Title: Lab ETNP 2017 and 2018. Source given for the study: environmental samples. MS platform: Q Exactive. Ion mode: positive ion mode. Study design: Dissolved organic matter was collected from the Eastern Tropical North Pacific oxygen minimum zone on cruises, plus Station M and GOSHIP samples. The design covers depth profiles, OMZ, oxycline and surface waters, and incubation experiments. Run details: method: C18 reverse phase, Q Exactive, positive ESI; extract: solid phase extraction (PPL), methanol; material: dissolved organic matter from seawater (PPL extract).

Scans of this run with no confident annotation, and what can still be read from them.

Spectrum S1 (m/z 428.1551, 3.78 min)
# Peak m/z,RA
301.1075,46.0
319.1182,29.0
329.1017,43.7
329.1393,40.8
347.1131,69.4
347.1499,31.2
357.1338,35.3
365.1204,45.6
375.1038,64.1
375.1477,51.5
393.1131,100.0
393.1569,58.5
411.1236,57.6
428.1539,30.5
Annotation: Best ion formula, uncertain: C19H26NO10+. This scan alone may not settle the call. Confidence 0.89.
Assigned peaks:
  428.1539 = C19H26NO10+ (precursor)
  347.1131 = C18H19O7+ (loss of CH7NO3)
  329.1017 = C18H17O6+ (loss of CH9NO4)
  319.1182 = C17H19O6+
  301.1075 = C17H17O5+

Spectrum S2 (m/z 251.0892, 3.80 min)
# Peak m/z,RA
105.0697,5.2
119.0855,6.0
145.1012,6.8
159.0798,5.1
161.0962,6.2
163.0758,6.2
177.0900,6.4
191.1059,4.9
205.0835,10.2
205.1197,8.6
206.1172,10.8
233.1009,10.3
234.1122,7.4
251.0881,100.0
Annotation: The ion is C11H16NaO5+. This ion alone may not settle the call.

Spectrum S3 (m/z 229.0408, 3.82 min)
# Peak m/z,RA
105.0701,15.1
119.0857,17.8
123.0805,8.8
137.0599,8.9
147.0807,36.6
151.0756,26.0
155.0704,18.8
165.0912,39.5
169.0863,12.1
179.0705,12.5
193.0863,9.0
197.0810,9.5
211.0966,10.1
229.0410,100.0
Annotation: The ion is C10H10N2NaOS+. This ion alone may not settle the call. Some main peaks are unassigned, so the spectrum may be mixed.

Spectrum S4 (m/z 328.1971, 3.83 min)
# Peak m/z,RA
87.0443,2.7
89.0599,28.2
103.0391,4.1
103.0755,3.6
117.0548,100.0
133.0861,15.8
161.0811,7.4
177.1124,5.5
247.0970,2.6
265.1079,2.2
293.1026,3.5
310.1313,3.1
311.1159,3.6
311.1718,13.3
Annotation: [M+NH4]+ of C13H26O8; a weak lead is COC(=O)COCCOCCOCCOCCOCCO or something close to it. Confidence 0.52.
Assigned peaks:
  177.1124 = C8H17O4+
  161.0811 = C7H13O4+
  133.0861 = C6H13O3+
  117.0548 = C5H9O3+
  103.0391 = C4H7O3+
  89.0599 = C4H9O2+
Possible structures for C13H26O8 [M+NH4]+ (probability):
  COC(=O)COCCOCCOCCOCCOCCO: 24%
  something else: 76%

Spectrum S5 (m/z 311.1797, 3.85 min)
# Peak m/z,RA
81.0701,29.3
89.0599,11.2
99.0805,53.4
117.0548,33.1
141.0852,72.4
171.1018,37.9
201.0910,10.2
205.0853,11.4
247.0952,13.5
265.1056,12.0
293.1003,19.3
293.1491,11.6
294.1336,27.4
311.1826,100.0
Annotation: Small ions: 117.0548 C5H9O3+, 99.0805 C6H11O+, 89.0599 C4H9O2+, 81.0701 C6H9+.

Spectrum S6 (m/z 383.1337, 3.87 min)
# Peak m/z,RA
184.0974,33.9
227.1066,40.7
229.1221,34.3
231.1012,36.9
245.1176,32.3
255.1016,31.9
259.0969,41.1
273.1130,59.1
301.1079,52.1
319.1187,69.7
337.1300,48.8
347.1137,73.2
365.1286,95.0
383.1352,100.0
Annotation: C18H23O9+; most likely C18H22O9 as [M+H]+. No structure assigned. Confidence 0.93.
Assigned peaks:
  383.1352 = C18H23O9+ (precursor)
  347.1137 = C18H19O7+ (loss of 2 H2O)
  319.1187 = C17H19O6+ (loss of CH2O2 + H2O)
  301.1079 = C17H17O5+ (loss of CH6O4)
  273.1130 = C16H17O4+
  259.0969 = C15H15O4+
  255.1016 = C16H15O3+
  245.1176 = C15H17O3+
  231.1012 = C14H15O3+
  229.1221 = C15H17O2+
  227.1066 = C15H15O2+

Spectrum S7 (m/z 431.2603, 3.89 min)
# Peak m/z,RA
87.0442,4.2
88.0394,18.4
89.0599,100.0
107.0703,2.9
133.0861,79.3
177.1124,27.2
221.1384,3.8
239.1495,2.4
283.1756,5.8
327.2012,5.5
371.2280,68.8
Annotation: C17H39N2O10+; most likely C17H35NO10 as [M+NH4]+. No structure assigned. Confidence 0.80.
Assigned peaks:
  371.2280 = C16H35O9+ (loss of CH4N2O)
  327.2012 = C14H31O8+
  283.1756 = C12H27O7+
  177.1124 = C8H17O4+
  133.0861 = C6H13O3+
  89.0599 = C4H9O2+
  88.0394 = C3H6NO2+
  87.0442 = C4H7O2+
Possible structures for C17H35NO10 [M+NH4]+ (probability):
  NC(=O)OCCOCCOCCOCCOCCOCCOCCOCCO (in silico): 22%
  something else: 78%

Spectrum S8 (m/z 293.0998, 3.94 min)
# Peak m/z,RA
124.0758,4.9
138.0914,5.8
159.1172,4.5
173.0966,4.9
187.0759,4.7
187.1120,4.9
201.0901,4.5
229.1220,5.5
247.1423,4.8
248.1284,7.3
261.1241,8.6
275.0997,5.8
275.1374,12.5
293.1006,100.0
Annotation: Best ion formula, uncertain: C13H18NaO6+. This ion alone may not settle the call.
